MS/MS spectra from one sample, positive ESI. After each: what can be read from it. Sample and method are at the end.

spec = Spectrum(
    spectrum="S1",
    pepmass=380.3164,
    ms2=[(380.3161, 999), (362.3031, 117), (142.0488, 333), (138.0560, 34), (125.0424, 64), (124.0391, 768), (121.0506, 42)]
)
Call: By mass alone: 142.0488 C6H8NO3+, 124.0391 C6H6NO2+. No formula scored well. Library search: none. Retention 8.9 min.

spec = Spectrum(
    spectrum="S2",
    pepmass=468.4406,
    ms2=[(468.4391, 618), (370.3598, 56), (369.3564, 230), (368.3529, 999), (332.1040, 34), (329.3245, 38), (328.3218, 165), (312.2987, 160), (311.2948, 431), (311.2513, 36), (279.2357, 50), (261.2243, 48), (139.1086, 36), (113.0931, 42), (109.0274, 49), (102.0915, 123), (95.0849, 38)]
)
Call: Ion formula probably C29H58NO3+. This spectrum alone may not be enough to confirm it. Retention 8.5 min.

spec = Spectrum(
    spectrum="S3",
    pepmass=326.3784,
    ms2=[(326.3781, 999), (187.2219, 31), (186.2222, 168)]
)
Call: The ion is C22H48N+. A better scan would help confirm this. Retention 8.0 min.

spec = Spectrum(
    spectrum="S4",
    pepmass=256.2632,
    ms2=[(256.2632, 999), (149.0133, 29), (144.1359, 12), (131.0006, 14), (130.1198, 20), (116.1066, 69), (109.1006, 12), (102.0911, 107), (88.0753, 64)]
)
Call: [M+H]+ of C16H33NO; probably Palmitamide, CCCCCCCCCCCCCCCC(N)=O or a near isomer. Class: Fatty Acyls. Retention 8.3 min.
Possible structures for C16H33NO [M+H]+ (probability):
  Palmitamide, CCCCCCCCCCCCCCCC(N)=O 0.74
  other 0.26
Fragment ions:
  m/z 256.2632 C16H34NO+ (precursor)
  m/z 116.1066 C6H14NO+
  m/z 109.1006 C8H13+
  m/z 102.0911 C5H12NO+
  m/z 88.0753 C4H10NO+

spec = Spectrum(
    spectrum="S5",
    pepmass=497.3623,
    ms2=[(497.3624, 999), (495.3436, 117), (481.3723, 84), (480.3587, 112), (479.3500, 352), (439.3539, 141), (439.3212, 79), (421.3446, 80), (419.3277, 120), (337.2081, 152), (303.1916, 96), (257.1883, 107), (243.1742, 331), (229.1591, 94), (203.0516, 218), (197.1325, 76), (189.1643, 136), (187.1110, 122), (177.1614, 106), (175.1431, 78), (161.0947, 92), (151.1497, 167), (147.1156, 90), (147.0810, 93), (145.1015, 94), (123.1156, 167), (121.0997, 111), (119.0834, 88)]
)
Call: Ion formula probably C32H49O4+. Retention 8.6 min.
Fragment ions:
  m/z 497.3624 C32H49O4+ (precursor)
  m/z 480.3587 C32H48O3+•
  m/z 479.3500 C32H47O3+ (H2O lost)
  m/z 439.3539 C30H47O2+ (C2H2O2 lost)
  m/z 439.3212 C29H43O3+ (C3H6O lost)
  m/z 421.3446 C30H45O+ (C2H4O3 lost)
  m/z 419.3277 C30H43O+ (C2H6O3 lost)
  m/z 257.1883 C18H25O+
  m/z 243.1742 C17H23O+
  m/z 229.1591 C16H21O+
  m/z 197.1325 C15H17+
  m/z 187.1110 C13H15O+
  m/z 161.0947 C11H13O+
  m/z 147.1156 C11H15+
  m/z 145.1015 C11H13+
  m/z 123.1156 C9H15+

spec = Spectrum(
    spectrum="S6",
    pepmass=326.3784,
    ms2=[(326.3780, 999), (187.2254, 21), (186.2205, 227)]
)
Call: The ion is C22H48N+. Class: Organonitrogen compounds. A better scan would help confirm this. Retention 8.0 min.
Fragment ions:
  m/z 326.3780 C22H48N+ (precursor)
  m/z 186.2205 C12H28N+

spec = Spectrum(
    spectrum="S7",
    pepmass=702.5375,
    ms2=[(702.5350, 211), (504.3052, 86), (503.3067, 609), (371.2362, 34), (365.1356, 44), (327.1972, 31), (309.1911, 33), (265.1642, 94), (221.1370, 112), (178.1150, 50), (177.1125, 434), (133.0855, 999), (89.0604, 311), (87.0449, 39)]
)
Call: Ion formula probably C35H76NO12+. Retention 8.1 min.
Possible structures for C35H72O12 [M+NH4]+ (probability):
  CCCCCCCCCCCCCOCCOCCOCCOCCOCCOCCOCCOCCOCCOCCOCCO 0.26
  CCCCCCCCCCCC(C)OCCOCCOCCOCCOCCOCCOCCOCCOCCOCCOCCO (in silico) 0.04
  other 0.70
Fragment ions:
  m/z 702.5350 C35H76NO12+ (precursor)
  m/z 503.3067 C22H47O12+
  m/z 265.1642 C12H25O6+
  m/z 221.1370 C10H21O5+
  m/z 133.0855 C6H13O3+

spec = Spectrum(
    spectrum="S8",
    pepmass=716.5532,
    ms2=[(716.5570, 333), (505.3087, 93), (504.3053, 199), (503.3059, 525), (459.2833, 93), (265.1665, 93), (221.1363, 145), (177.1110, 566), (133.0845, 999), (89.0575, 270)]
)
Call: Ion formula probably C36H78NO12+. Retention 8.4 min.
Possible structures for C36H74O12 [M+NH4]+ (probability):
  CCCCCCCCCCCCCCOCCOCCOCCOCCOCCOCCOCCOCCOCCOCCOCCO 0.24
  other 0.76
Fragment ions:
  m/z 716.5570 C36H78NO12+ (precursor)
  m/z 503.3059 C22H47O12+
  m/z 221.1363 C10H21O5+
  m/z 177.1110 C8H17O4+
  m/z 133.0845 C6H13O3+

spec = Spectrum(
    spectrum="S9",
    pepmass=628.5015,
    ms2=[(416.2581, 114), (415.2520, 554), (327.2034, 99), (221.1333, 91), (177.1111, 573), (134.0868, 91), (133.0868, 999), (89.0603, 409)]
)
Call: Ion formula probably C32H70NO10+. A better scan would help confirm this. Retention 8.5 min.
Fragment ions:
  m/z 415.2520 C18H39O10+
  m/z 177.1111 C8H17O4+
  m/z 89.0603 C4H9O2+

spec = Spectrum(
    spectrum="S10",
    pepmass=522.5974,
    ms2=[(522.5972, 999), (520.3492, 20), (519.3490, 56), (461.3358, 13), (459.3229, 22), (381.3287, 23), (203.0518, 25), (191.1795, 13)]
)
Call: Ion formula probably C36H76N+. Retention 9.3 min.

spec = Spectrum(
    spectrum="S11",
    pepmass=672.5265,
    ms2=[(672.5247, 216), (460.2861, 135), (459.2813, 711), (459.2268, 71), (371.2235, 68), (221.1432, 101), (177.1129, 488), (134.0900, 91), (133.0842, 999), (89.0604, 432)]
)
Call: Ion formula probably C34H74NO11+. A better scan would help confirm this. Retention 8.4 min.

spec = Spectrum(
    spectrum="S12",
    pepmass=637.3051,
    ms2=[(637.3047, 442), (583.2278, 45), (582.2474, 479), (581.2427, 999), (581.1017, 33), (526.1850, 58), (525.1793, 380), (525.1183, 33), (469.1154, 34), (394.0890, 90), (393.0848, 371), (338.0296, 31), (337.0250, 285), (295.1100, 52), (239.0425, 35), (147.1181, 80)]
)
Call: Ion formula probably C33H51O8P2+. Retention 8.8 min.
Possible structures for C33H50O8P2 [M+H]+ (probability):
  CC(C)(C)c1ccc(OP2(=O)OCC3(CO2)COP(=O)(Oc2ccc(C(C)(C)C)cc2C(C)(C)C)OC3)c(C(C)(C)C)c1 0.47
  other 0.53
Fragment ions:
  m/z 637.3047 C33H51O8P2+ (precursor)
  m/z 581.2427 C29H43O8P2+ (C4H8 lost)
  m/z 525.1793 C25H35O8P2+
  m/z 393.0848 C15H23O8P2+
  m/z 337.0250 C18H10O5P+
  m/z 295.1100 C22H15O+

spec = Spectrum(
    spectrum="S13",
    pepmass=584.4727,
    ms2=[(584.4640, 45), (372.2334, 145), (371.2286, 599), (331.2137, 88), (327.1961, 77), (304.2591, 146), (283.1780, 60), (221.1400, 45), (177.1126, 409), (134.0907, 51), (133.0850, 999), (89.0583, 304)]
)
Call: The ion is C30H66NO9+. A better scan would help confirm this. Retention 8.5 min.

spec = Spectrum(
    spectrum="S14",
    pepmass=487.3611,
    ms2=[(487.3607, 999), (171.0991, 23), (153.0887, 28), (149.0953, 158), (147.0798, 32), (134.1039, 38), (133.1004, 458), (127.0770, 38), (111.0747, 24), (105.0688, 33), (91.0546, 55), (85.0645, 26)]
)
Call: Likely formula C25H52O7 ([M+Na]+, ion C25H52NaO7+). Another ion of the same compound would help confirm this. Retention 8.2 min.
Fragment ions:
  m/z 487.3607 C25H52NaO7+ (precursor)
  m/z 171.0991 C7H16NaO3+
  m/z 153.0887 C7H14NaO2+
  m/z 149.0953 C10H13O+
  m/z 147.0798 C10H11O+
  m/z 133.1004 C10H13+
  m/z 105.0688 C8H9+
  m/z 91.0546 C7H7+
  m/z 85.0645 C5H9O+

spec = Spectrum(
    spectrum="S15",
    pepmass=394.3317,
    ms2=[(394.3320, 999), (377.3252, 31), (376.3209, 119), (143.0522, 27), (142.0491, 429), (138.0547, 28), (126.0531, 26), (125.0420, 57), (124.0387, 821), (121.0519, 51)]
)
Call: Ion formula probably C24H44NO3+. Retention 9.2 min.
Fragment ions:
  m/z 394.3320 C24H44NO3+ (precursor)
  m/z 376.3209 C24H42NO2+ (H2O lost)
  m/z 142.0491 C6H8NO3+
  m/z 124.0387 C6H6NO2+

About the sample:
Source given for the study: food metagenome
Acquired on: maXis
Material: Balsamic_vinegar
Method: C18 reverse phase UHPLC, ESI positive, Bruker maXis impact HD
Setting: liquid
Extract: ethanol-water (9:1)
Food category: food_source_plant
Data set: GFOP - Food - Beverage - Data set 1
